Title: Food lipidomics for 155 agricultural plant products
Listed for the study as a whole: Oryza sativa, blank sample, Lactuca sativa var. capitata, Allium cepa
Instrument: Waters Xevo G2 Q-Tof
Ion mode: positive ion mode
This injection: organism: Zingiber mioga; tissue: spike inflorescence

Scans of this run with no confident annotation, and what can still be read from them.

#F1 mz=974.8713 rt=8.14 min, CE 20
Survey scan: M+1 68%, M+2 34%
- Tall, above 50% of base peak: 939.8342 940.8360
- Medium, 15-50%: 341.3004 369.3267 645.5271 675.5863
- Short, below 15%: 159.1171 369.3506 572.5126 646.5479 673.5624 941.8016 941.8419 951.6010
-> Losses from the precursor: H2O + NH3 to 939.8342. By mass alone: 159.1171 C12H15+.

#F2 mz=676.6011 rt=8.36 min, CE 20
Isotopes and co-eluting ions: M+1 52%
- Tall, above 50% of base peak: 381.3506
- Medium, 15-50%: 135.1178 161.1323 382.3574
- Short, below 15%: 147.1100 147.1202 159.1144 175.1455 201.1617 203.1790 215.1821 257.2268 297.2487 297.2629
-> [M+NH4]+ of C46H74O2; probably SE 28:2/18:3, CCC=CCC=CCC=CCCCCCCCC(=O)OC1CCC2(C)C(=CCC3C2CCC2(C)C(C(C)C=CC(C)C(C)C)CCC32)C1 or a near isomer. A better scan would help confirm this.
Fragment ions: 135.1178 C10H15+ | 161.1323 C12H17+ | 203.1790 C15H23+ | 257.2268 C19H29+ | 381.3506 C28H45+ | 382.3574 C28H46+•
Candidates for C46H74O2 [M+NH4]+, with the chance of each: CCC=CC=CC=CCCCCCCCCCC(=O)OC1CCC2(C)C(=CCC3C2CCC2(C)C(C(C)C=CC(C)C(C)C)CCC32)C1 11% | SE 28:2/18:3, CCC=CCC=CCC=CCCCCCCCC(=O)OC1CCC2(C)C(=CCC3C2CCC2(C)C(C(C)C=CC(C)C(C)C)CCC32)C1 7% | C=C(CCC(C)C1CCC2C3CC=C4CC(OC(=O)CCCCCCCC=CCC=CCC=CCC)CCC4(C)C3CCC12C)C(C)C 6% | CCC=CCC=CCC=CCCCCCCC(=O)OC1CCC2(C)C(=CCC3C2CCC2(C)C(C(C)C=CC(CC)C(C)C)CCC32)C1 5% | CCC=CCC=CCC=CCCCCCCCC(=O)OC1CCC2(C)C(=CCC3C2CCC2(C)C(C(C)CCC(C)=C(C)C)CCC32)C1 3% | not listed 68%

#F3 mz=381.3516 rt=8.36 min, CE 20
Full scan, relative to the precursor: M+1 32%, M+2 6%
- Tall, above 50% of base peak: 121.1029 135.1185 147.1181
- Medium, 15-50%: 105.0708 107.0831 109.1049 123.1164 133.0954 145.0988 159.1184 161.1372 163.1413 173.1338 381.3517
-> By mass alone: 123.1164 C9H15+, 105.0708 C8H9+.

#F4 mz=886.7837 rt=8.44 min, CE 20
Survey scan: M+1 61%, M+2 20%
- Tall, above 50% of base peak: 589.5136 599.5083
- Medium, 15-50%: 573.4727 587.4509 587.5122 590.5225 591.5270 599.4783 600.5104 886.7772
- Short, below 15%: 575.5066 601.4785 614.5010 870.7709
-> Ion formula C56H104NO6+; adduct and structure open. A better scan would help confirm this.

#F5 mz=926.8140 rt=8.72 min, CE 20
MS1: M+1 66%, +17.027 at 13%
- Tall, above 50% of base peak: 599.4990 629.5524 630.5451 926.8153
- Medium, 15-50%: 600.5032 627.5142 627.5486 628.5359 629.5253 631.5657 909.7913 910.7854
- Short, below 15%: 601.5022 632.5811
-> Ion formula C59H108NO6+; adduct and structure open. A better scan would help confirm this.

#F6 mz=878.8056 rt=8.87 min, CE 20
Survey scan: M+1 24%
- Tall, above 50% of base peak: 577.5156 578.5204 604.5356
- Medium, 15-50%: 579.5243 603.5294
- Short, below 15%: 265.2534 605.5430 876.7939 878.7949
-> Ion formula C55H106NO6+; adduct and structure open. The selected precursor is its M+2 isotope peak.

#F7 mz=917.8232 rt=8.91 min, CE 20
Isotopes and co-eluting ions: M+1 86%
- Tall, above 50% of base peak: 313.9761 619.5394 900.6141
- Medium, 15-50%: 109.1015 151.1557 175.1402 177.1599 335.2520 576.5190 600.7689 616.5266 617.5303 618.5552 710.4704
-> Ion formula C57H109N2O6+; adduct and structure open. This ion alone may not settle the call.

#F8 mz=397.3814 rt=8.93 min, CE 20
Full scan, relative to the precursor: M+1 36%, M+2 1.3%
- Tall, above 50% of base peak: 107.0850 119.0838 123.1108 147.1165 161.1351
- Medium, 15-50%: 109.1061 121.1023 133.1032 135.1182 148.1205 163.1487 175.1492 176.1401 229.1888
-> Best ion formula, uncertain: C29H49+. Much of the strong signal is not assigned to this ion.

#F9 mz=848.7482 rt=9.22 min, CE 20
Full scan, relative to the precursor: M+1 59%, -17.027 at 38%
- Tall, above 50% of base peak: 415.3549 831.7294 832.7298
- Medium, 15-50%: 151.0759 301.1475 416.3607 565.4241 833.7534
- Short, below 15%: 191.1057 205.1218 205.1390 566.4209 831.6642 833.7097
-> Tentatively Cc1c(Oc2c(O)c(C)c(C)c3c2CCC(C)(CCCC(C)CCCC(C)CCCC(C)C)O3)cc2c(c1C)OC(C)(CCCC(C)CCCC(C)CCCC(C)C)CC2 or a related isomer (C56H94O4, [M+NH4]+).
Fragment ions: 151.0759 C9H11O2+ | 191.1057 C12H15O2+ | 205.1218 C13H17O2+ | 415.3549 C28H47O2+ | 565.4241 C37H57O4+ | 566.4209 C36H56NO4+ | 832.7298 C56H96O4+•
Candidates for C56H94O4 [M+NH4]+, with the chance of each: Cc1c(Oc2c(O)c(C)c(C)c3c2CCC(C)(CCCC(C)CCCC(C)CCCC(C)C)O3)cc2c(c1C)OC(C)(CCCC(C)CCCC(C)CCCC(C)C)CC2 23% | Cc1c(O)cc2c(c1C)OC(C)(CCCC(C)C(CCC(C)CCCC(C)C)c1c(O)c(C)c(C)c3c1CCC(C)(CCCC(C)CCCC(C)CCCC(C)C)O3)CC2 9% | Cc1cc(O)c(Cc2c(C)c3c(c(C)c2O)CCC(C)(CCCC(C)CCCC(C)CCCC(C)C)O3)c2c1OC(C)(CCCC(C)CCCC(C)CCCC(C)C)CC2 8% | Cc1c(C)c2c(c(-c3c(O)c(C)c(C)c4c3CCC(C)(CCCC(C)CCCC(C)CCCC(C)C)O4)c1O)CCC(C)(CCCC(C)CCCC(C)CCCC(C)C)O2 5% | Cc1cc(O)c(CCc2c(O)cc(C)c3c2CCC(C)(CCCC(C)CCCC(C)CCCC(C)C)O3)c2c1OC(C)(CCCC(C)CCCC(C)CCCC(C)C)CC2 5% | not listed 50%

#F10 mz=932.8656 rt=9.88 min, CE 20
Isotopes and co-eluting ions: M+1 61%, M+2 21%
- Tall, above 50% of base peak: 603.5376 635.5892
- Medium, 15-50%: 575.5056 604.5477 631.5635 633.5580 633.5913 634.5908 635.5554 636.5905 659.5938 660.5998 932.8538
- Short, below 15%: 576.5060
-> Ion formula C59H114NO6+; adduct and structure open. A better scan would help confirm this.
